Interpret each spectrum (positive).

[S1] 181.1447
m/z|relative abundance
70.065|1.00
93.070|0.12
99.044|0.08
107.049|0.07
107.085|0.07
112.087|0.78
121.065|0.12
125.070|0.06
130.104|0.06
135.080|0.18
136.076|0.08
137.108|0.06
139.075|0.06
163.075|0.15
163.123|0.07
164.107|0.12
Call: Ion C9H17N4+, likely [M+H]+ of C9H16N4; structure open. A better scan would help confirm this. Estimated probability 0.90. RT = 0.5 min.
Annotated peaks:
70.065 = C4H8N+ (loss of C5H9N3)
93.070 = C7H9+ (loss of C2H8N4)
112.087 = C5H10N3+ (loss of C4H7N)
137.108 = C8H13N2+ (loss of CH4N2)

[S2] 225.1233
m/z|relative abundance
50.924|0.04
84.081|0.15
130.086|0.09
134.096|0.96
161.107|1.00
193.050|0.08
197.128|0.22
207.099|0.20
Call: Tentatively 2-amino-6-(2-formylpyrrol-1-yl)hexanoic acid, NC(CCCCn1cccc1C=O)C(=O)O (C11H16N2O3, [M+H]+). Estimated probability 0.52. RT = 1.1 min.
Candidates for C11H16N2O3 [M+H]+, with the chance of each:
2-amino-6-(2-formylpyrrol-1-yl)hexanoic acid, NC(CCCCn1cccc1C=O)C(=O)O, p=0.52
none of these, p=0.48
Annotated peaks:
84.081 = C5H10N+ (loss of C6H7NO3)
130.086 = C6H12NO2+ (loss of C5H5NO)
134.096 = C9H12N+ (loss of C2H5NO3)
161.107 = C10H13N2+ (loss of CH2O2 + H2O)
197.128 = C10H17N2O2+ (loss of CO)

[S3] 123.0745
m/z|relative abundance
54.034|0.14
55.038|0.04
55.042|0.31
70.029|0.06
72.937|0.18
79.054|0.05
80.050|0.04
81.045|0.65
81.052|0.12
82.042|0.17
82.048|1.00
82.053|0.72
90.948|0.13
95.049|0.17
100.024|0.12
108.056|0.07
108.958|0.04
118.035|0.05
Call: Ion formula C6H8N3+; adduct and structure open. What was isolated is the M+1 isotope of that ion. RT = 0.5 min

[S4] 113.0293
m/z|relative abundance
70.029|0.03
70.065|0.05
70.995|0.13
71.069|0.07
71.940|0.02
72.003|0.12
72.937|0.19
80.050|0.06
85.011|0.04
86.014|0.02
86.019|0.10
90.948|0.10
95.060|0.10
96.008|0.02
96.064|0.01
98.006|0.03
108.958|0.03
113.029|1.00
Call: Neutral losses: HCN to 86.019. Small ions: 80.050 C5H6N+. RT = 0.3 min

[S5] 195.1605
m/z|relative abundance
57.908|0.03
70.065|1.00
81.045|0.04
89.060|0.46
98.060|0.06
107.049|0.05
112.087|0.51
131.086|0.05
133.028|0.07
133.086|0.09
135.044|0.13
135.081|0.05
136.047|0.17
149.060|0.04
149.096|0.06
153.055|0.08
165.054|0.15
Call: Ion formula C10H19N4+; adduct and structure open. A better scan would help confirm this. Estimated probability 0.97. RT = 0.7 min.
Annotated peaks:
70.065 = C4H8N+ (loss of C6H11N3)
81.045 = C4H5N2+ (loss of C6H14N2)
112.087 = C5H10N3+ (loss of C5H9N)

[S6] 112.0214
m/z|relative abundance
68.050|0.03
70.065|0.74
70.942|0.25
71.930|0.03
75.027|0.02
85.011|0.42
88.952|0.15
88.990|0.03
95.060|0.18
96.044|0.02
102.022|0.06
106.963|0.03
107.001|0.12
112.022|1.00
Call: Best ion formula, uncertain: C5H6NS+. Possibly formed in the source. RT = 0.4 min

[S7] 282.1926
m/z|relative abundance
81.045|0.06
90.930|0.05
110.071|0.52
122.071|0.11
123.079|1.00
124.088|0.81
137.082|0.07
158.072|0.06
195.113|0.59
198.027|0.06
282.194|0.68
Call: Ranked ion formulas (unconfirmed): C13H24N5O2+ (91% of fragment height). If right, neutral C13H23N5O2, [M+H]+. Assuming C13H24N5O2+: peaks explained: 195.113 C10H15N2O2+, 137.082 C6H9N4+, 122.071 C6H8N3+, 110.071 C5H8N3+, 81.045 C4H5N2+. RT = 0.6 min

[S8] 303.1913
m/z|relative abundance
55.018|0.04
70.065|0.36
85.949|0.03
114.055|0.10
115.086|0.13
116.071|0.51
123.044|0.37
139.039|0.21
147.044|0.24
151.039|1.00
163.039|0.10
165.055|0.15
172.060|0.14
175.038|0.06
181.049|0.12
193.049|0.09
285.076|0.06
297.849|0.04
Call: Small ions: 172.060 C7H10NO4+, 139.039 C7H7O3+, 123.044 C7H7O2+, 116.071 C5H10NO2+, 115.086 C5H11N2O+, 114.055 C5H8NO2+, 70.065 C4H8N+. Possible markers: 70.065 (proline immonium). RT = 1.0 min

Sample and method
Source given for the study: environmental samples
Mass spectrometer: Q Exactive
Method: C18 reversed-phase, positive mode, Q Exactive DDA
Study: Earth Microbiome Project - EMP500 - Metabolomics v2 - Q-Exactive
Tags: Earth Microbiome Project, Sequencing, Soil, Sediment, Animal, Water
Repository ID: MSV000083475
